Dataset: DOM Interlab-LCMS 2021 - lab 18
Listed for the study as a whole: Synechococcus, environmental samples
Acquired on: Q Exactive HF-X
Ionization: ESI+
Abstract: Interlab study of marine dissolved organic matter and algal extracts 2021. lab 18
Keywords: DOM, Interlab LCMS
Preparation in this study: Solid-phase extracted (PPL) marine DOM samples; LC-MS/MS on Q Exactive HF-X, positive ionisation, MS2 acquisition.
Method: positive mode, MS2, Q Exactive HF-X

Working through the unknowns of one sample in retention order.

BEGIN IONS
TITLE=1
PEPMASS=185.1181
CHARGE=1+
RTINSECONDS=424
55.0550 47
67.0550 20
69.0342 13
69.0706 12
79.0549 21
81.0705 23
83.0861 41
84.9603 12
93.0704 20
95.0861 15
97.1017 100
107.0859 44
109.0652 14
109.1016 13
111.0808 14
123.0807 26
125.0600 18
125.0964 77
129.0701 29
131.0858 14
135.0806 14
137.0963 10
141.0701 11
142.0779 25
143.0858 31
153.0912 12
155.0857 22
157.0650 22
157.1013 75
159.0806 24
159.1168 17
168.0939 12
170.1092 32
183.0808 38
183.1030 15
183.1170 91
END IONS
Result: Likely formula C10H16O3 ([M+H]+, ion C10H17O3+). (p = 0.82).
Peak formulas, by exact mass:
  153.0912 C9H13O2+
  137.0963 C9H13O+
  135.0806 C9H11O+
  131.0858 C10H11+
  125.0964 C8H13O+
  125.0600 C7H9O2+
  123.0807 C8H11O+
  111.0808 C7H11O+
  109.1016 C8H13+
  109.0652 C7H9O+
  107.0859 C8H11+
  97.1017 C7H13+
  95.0861 C7H11+
  93.0704 C7H9+
  83.0861 C6H11+
  81.0705 C6H9+
  79.0549 C6H7+
  69.0706 C5H9+
  69.0342 C4H5O+
  67.0550 C5H7+
  55.0550 C4H7+

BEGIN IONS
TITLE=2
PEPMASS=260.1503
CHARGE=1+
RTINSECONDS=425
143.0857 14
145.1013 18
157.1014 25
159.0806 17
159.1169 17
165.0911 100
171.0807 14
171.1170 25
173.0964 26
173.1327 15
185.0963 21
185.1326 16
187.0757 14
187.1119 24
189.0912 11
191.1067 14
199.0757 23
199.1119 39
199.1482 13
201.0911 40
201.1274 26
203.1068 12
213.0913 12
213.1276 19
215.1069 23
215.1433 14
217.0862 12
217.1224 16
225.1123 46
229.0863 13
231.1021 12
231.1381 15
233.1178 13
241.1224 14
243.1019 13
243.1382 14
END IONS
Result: Best ion formula, uncertain: C12H22NO5+. Much of the strong signal is not assigned to this ion.

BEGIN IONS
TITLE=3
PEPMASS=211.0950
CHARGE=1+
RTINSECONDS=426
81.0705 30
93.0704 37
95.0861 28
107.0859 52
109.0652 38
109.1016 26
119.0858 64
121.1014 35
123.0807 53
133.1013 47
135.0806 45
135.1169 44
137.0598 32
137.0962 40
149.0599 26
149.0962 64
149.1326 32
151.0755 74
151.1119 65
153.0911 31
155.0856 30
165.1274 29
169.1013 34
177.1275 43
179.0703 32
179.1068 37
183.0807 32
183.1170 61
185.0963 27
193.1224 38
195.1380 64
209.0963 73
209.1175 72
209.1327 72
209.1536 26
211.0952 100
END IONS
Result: Best ion formula, uncertain: C9H16NaO4+.

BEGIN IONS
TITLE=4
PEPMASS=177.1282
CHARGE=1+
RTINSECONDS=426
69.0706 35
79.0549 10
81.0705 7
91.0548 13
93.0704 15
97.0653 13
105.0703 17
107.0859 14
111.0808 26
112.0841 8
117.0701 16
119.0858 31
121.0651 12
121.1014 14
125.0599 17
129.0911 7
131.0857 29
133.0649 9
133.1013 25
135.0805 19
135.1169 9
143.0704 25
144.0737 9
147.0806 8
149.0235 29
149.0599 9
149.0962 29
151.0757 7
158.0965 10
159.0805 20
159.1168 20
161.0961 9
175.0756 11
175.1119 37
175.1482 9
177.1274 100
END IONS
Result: The ion is C12H17O+. (p = 1.00).
Peak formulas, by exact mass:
  177.1274 precursor
  161.0961 C11H13O+
  159.1168 C12H15+
  149.0962 C10H13O+
  147.0806 C10H11O+
  135.1169 C10H15+
  135.0805 C9H11O+
  133.1013 C10H13+
  133.0649 C9H9O+
  131.0857 C10H11+
  121.1014 C9H13+
  121.0651 C8H9O+
  119.0858 C9H11+
  117.0701 C9H9+
  111.0808 C7H11O+
  107.0859 C8H11+
  105.0703 C8H9+
  97.0653 C6H9O+
  93.0704 C7H9+
  91.0548 C7H7+
  81.0705 C6H9+
  79.0549 C6H7+
  69.0706 C5H9+

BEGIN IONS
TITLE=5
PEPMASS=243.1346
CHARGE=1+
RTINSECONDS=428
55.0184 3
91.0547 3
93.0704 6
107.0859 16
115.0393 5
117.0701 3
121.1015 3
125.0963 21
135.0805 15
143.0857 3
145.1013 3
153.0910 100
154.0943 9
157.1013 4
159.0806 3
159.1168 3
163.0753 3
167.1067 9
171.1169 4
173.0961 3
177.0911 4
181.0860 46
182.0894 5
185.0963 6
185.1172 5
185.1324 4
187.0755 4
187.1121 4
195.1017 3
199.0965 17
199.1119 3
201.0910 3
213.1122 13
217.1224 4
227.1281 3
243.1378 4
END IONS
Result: Best ion formula, uncertain: C11H19N2O4+. (p = 0.57).
Peak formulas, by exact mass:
  199.0965 C10H15O4+
  185.1172 C10H17O3+
  181.0860 C10H13O3+
  167.1067 C10H15O2+
  153.0910 C9H13O2+
  135.0805 C9H11O+
  125.0963 C8H13O+
  115.0393 C5H7O3+
  107.0859 C8H11+
  93.0704 C7H9+

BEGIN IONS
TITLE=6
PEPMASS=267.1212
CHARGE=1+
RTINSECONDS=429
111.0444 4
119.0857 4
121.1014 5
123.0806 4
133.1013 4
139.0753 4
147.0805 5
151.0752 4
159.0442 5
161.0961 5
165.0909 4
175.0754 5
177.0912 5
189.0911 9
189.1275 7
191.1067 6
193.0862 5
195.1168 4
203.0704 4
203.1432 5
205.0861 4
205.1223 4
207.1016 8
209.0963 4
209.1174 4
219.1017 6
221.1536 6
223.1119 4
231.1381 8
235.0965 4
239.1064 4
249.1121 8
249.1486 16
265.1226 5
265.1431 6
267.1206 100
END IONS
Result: The ion is C12H20NaO5+. This ion alone may not settle the call.

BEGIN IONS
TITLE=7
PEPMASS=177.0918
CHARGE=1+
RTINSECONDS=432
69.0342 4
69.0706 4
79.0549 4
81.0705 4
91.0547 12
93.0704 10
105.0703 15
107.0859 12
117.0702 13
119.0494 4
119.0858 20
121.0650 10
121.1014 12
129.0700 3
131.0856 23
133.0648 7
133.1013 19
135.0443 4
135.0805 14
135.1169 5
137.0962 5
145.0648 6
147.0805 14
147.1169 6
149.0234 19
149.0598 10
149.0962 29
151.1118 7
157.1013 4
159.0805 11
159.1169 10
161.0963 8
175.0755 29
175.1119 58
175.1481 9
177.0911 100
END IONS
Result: The ion is C11H13O2+. (p = 0.99).
Peak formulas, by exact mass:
  177.0911 precursor
  159.0805 C11H11O+
  149.0962 C10H13O+
  149.0598 C9H9O2+
  147.0805 C10H11O+
  145.0648 C10H9O+
  135.0805 C9H11O+
  135.0443 C8H7O2+
  133.1013 C10H13+
  133.0648 C9H9O+
  131.0856 C10H11+
  129.0700 C10H9+
  121.1014 C9H13+
  121.0650 C8H9O+
  119.0858 C9H11+
  119.0494 C8H7O+
  117.0702 C9H9+
  107.0859 C8H11+
  105.0703 C8H9+
  93.0704 C7H9+
  91.0547 C7H7+
  81.0705 C6H9+
  79.0549 C6H7+
  69.0706 C5H9+
  69.0342 C4H5O+

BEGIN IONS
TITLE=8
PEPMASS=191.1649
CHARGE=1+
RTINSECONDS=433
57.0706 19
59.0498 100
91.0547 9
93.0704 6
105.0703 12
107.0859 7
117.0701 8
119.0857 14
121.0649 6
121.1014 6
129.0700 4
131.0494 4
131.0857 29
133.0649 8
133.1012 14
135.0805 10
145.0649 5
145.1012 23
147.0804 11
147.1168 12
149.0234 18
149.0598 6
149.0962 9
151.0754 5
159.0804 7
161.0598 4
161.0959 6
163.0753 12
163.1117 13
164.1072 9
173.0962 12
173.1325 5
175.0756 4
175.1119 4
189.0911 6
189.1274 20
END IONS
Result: Likely formula C10H22O3 ([M+H]+, ion C10H23O3+).
